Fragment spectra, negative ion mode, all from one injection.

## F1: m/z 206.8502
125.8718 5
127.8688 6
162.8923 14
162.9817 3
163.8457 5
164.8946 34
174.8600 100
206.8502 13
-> Reads as inorganic or metal-containing ion. (p = 0.80) The spectrum may be mixed. Retention time: 35.3 min. Collision energy 21.5.

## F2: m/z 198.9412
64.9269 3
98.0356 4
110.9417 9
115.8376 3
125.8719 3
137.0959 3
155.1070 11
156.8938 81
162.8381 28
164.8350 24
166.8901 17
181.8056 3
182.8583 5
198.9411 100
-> Reads as inorganic or metal-containing ion. (p = 0.80) The spectrum may be mixed. Retention time: 35.3 min. Collision energy 21.5.

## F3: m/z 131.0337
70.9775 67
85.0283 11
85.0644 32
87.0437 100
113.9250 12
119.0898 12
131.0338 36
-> Losses from the precursor: CO2 to 87.0437. The spectrum may be mixed. Retention time: 35.3 min. Collision energy 21.5.

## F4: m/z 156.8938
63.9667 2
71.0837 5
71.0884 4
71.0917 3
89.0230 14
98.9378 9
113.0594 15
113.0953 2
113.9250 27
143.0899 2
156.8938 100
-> Reads as inorganic or metal-containing ion. (p = 0.80) The spectrum may be mixed. Retention time: 35.4 min. Collision energy 21.5.

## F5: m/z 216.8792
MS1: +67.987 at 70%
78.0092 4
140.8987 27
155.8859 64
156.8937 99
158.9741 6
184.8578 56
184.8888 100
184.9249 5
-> Reads as inorganic or metal-containing ion. (p = 0.80). Retention time: 35.4 min. Collision energy 21.5.

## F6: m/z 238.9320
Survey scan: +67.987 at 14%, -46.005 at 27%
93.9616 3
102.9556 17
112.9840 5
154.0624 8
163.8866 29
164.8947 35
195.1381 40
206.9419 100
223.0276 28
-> Reads as inorganic or metal-containing ion. (p = 0.80). Retention time: 35.4 min. Collision energy 21.5.

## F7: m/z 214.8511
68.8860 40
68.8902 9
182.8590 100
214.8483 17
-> Reads as inorganic or metal-containing ion. A better scan would help confirm this. (p = 0.78) The spectrum may be mixed. Retention time: 35.4 min. Collision energy 21.5.

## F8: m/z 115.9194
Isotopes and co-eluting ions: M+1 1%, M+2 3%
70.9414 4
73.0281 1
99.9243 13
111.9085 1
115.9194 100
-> Reads as inorganic or metal-containing ion. A better scan would help confirm this. (p = 0.78). Retention time: 35.4 min. Collision energy 21.5.

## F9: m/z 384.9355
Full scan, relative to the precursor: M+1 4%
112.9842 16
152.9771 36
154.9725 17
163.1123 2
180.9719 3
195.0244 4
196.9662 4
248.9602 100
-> Reads as inorganic or metal-containing ion. (p = 0.80). Retention time: 35.4 min. Collision energy 21.5.

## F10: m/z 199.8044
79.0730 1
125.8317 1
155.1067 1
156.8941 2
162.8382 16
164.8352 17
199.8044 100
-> Reads as inorganic or metal-containing ion. A better scan would help confirm this. (p = 0.78). Retention time: 35.4 min. Collision energy 21.5.

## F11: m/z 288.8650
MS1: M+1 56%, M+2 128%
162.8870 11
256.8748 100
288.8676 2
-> Reads as inorganic or metal-containing ion. A better scan would help confirm this. (p = 0.78). Retention time: 35.4 min. Collision energy 21.5.

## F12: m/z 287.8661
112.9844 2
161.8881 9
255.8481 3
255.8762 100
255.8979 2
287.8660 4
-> Reads as inorganic or metal-containing ion. A better scan would help confirm this. (p = 0.78). Retention time: 35.4 min. Collision energy 21.5.

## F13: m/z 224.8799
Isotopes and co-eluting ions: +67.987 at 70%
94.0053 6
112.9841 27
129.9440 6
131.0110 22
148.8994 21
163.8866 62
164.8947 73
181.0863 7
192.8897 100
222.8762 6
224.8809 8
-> Reads as inorganic or metal-containing ion. (p = 0.80). Retention time: 35.4 min. Collision energy 21.5.

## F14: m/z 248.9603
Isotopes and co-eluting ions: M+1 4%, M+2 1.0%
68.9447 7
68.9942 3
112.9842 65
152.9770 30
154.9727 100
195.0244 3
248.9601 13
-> Reads as inorganic or metal-containing ion. (p = 0.80). Retention time: 35.4 min. Collision energy 21.5.

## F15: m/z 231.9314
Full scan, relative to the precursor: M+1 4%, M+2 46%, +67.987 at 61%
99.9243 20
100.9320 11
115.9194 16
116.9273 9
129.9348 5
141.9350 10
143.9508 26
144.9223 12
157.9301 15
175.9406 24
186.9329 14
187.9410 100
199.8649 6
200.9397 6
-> Reads as inorganic or metal-containing ion. (p = 0.80). Retention time: 35.4 min. Collision energy 21.5.

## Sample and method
Organism: Solanum lycopersicum
MS platform: Thermo Q Exactive Plus Orbitrap
Treatment: hypoxia (48 h waterlogging)
Method: C30 reversed phase, negative mode
Strain: Moneymaker
Extract: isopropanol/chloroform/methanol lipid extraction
Material: roots
Run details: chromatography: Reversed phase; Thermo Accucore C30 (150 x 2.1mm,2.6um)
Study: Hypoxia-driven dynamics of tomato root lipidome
